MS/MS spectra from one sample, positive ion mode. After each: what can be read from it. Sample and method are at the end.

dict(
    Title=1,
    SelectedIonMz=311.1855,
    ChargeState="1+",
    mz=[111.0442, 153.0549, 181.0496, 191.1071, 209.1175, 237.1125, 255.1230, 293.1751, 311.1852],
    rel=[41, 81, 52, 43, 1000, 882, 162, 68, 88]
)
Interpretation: Neutral losses: C4H8 to 255.1230. C17H27O5+; most likely C17H26O5 as [M+H]+. No structure assigned. RT = 555 s

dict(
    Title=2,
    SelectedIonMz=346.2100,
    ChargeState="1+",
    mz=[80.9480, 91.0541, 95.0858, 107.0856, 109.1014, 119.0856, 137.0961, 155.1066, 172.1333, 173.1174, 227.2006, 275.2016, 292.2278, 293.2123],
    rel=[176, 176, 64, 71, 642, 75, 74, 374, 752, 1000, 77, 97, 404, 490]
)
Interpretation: Best ion formula, uncertain: C21H29O4+. The selected precursor is its M+1 isotope peak. RT = 556 s

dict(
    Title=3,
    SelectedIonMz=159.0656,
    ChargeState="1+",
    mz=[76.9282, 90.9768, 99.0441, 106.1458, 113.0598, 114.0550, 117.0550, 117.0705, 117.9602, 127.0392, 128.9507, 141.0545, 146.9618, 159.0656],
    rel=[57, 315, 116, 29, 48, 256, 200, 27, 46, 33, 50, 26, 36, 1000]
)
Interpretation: Neutral losses: CH4O to 127.0392, C2H2O to 117.0550, CH2O2 to 113.0598, C2H4O2 to 99.0441. Best ion formula, uncertain: C7H11O4+. RT = 557 s

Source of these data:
Source given for the study: environmental samples
MS platform: Q Exactive
Setting: coral reef, Moorea
Extract: solid-phase extraction (PPL)
Material: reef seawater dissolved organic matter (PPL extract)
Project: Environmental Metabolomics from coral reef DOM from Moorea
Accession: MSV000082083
